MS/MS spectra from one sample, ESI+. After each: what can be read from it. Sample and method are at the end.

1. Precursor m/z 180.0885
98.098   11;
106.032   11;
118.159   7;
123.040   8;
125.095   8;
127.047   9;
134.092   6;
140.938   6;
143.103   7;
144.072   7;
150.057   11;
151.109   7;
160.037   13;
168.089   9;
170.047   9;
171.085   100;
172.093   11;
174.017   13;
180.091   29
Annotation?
Composition C6H14NO5+; not identified further. Possibly formed in the source. Some main peaks are unassigned, so the spectrum may be mixed. RT = 1.5 min

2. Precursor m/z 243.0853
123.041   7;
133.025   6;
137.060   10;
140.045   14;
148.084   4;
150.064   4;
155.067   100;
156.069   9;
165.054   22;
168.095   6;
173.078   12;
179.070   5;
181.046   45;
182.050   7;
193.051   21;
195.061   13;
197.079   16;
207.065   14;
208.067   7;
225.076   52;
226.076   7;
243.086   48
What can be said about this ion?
Composition C11H15O6+; not identified further. A better scan would help confirm this. RT = 2.0 min

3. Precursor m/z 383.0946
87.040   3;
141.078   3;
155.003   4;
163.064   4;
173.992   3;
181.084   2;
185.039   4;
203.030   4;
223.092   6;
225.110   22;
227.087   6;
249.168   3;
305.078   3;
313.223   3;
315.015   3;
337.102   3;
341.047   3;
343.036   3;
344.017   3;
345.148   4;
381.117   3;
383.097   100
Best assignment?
Tentative composition C15H20NaO10+. A better scan would help confirm this. RT = 1.8 min.
Annotated peaks: 383.097 precursor; 341.047 C12H14NaO10+; 227.087 C9H16NaO5+; 223.092 C10H16NaO4+; 203.030 C9H8NaO4+

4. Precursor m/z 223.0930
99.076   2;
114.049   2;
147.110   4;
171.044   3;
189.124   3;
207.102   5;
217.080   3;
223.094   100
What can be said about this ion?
Composition C10H16NaO4+; not identified further. A better scan would help confirm this. RT = 2.1 min

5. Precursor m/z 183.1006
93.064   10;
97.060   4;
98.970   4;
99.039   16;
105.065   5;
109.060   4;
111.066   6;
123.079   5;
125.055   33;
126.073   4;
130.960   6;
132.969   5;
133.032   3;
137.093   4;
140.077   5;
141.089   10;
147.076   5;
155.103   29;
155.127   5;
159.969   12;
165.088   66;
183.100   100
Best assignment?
Tentative composition C10H15O3+. RT = 2.1 min

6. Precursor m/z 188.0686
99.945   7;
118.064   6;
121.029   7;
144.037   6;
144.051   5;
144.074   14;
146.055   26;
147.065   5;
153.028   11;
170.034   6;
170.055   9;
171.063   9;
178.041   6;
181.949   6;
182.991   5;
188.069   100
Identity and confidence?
Composition C11H10NO2+; not identified further. A better scan would help confirm this. RT = 1.3 min

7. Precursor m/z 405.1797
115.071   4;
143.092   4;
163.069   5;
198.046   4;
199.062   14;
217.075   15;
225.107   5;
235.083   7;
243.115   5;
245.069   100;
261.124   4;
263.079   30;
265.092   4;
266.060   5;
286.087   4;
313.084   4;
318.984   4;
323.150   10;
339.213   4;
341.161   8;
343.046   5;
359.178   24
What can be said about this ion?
Tentative composition C24H25N2O4+. A better scan would help confirm this. RT = 1.6 min.
Annotated peaks: 341.161 C23H21N2O+; 313.084 C21H13O3+; 286.087 C19H12NO2+; 263.079 C16H11N2O2+; 245.069 C16H9N2O+; 243.115 C19H15+; 217.075 C15H9N2+; 163.069 C5H11N2O4+

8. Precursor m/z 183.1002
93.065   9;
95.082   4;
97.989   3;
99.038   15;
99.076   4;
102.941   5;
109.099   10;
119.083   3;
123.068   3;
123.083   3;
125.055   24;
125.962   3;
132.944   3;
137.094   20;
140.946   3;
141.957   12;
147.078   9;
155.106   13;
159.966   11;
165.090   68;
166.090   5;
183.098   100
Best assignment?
Precursor loses H2O to 165.090, CO to 155.106, CH2O2 to 137.094, C2H2O3 to 109.099. RT = 2.1 min

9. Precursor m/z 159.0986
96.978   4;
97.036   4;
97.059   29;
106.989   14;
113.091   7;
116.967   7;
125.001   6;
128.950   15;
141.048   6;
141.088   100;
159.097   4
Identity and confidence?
Tentative composition C6H16NaO3+. Another ion of the same compound would help confirm this. RT = 1.8 min.
Annotated peaks: 159.097 precursor; 141.088 C6H14NaO2+

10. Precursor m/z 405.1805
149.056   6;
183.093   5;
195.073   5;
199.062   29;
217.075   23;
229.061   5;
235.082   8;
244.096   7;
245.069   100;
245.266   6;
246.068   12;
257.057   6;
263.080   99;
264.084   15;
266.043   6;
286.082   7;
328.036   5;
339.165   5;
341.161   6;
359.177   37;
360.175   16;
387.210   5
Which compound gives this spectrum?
Tentative composition C24H25N2O4+. A better scan would help confirm this. RT = 1.5 min.
Annotated peaks: 359.177 C23H23N2O2+; 341.161 C23H21N2O+; 266.043 C15H8NO4+; 263.080 C16H11N2O2+; 245.069 C16H9N2O+; 244.096 C14H14NO3+; 217.075 C15H9N2+; 183.093 C12H11N2+; 149.056 C4H9N2O4+

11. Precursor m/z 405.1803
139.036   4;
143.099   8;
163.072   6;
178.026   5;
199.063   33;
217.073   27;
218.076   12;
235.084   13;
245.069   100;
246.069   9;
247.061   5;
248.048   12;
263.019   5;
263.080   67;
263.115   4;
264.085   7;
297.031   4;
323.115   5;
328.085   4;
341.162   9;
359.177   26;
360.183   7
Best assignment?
Tentative composition C24H25N2O4+. A better scan would help confirm this. RT = 1.5 min.
Annotated peaks: 359.177 C23H23N2O2+; 341.162 C23H21N2O+; 323.115 C22H15N2O+; 263.115 C17H15N2O+; 263.080 C16H11N2O2+; 245.069 C16H9N2O+; 163.072 C5H11N2O4+

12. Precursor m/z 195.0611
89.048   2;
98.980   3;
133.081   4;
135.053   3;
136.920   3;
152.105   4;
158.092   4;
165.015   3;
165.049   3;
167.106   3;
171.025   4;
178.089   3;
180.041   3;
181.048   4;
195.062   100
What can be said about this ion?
Tentative composition C8H12NaO4+. A better scan would help confirm this. RT = 1.9 min

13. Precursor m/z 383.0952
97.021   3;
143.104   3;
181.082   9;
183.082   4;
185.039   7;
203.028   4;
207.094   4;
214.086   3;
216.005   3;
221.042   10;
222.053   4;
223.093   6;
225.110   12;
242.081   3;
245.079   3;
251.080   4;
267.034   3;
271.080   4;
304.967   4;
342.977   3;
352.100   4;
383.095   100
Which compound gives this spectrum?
Tentative composition C15H20NaO10+. A better scan would help confirm this. RT = 1.8 min.
Annotated peaks: 383.095 precursor; 223.093 C10H16NaO4+; 181.082 C8H14NaO3+

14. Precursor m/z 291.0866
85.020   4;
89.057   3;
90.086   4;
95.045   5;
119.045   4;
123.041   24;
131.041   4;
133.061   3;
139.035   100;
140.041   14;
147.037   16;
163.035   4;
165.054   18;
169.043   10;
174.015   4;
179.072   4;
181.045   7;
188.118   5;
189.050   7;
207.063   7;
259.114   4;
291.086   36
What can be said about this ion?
Composition C15H15O6+; not identified further. A better scan would help confirm this. Some main peaks are unassigned, so the spectrum may be mixed. RT = 2.1 min

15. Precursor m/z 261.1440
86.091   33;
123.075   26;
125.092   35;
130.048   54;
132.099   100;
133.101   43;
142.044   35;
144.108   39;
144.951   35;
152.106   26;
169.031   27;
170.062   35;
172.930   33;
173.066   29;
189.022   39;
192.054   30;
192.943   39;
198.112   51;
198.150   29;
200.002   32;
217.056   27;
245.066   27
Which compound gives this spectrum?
Composition C11H21N2O5+; not identified further. A better scan would help confirm this. RT = 1.7 min

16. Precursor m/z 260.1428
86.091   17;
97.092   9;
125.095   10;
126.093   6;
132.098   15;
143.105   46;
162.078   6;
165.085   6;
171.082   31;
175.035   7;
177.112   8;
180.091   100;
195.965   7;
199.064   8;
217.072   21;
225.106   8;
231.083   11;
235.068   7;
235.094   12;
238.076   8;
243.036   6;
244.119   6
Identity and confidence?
Candidate ion formulas, none certain: C11H22N3O2S+, score 0.14. RT = 1.6 min

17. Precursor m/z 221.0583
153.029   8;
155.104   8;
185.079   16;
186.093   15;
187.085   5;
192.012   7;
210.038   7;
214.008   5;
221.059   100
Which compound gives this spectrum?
Composition C10H10ClN4+; not identified further. A better scan would help confirm this. RT = 1.4 min

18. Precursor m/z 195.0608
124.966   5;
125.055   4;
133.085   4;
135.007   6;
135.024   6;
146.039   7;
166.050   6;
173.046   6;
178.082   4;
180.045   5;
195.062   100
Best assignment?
Tentative composition C8H12NaO4+. A better scan would help confirm this. RT = 1.9 min

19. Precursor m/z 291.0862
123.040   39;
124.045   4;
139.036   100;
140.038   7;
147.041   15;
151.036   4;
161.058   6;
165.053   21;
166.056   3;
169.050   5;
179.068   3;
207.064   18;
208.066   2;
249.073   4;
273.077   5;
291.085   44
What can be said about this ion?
Composition C15H15O6+; not identified further. A better scan would help confirm this. Some main peaks are unassigned, so the spectrum may be mixed. RT = 2.1 min

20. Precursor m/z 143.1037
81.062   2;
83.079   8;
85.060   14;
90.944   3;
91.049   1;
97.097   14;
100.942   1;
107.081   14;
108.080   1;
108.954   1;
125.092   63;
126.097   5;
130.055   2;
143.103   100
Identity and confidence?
Tentative composition C6H16NaO2+. Another ion of the same compound would help confirm this. RT = 1.5 min.
Annotated peaks: 143.103 precursor; 125.092 C6H14NaO+

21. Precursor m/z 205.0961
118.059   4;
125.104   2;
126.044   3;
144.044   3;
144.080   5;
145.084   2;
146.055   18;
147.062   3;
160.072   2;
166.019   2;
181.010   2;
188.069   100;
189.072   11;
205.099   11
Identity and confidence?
Likely Tryptophan, NC(Cc1c[nH]c2ccccc12)C(=O)O (C11H12N2O2, [M+H]+). A better scan would help confirm this. RT = 1.3 min.
Annotated peaks: 188.069 C11H10NO2+; 144.080 C10H10N+
Chance of each structure for C11H12N2O2 [M+H]+: Tryptophan, NC(Cc1c[nH]c2ccccc12)C(=O)O (72%); not listed (28%)

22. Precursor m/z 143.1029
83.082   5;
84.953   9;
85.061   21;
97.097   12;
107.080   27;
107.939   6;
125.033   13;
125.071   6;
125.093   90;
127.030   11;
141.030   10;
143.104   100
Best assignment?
Tentative composition C6H16NaO2+. Another ion of the same compound would help confirm this. RT = 1.5 min

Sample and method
Source: Homo sapiens
Acquired on: maXis
Material: skin
Clinical group: healthy
Study: DrugMetabolism
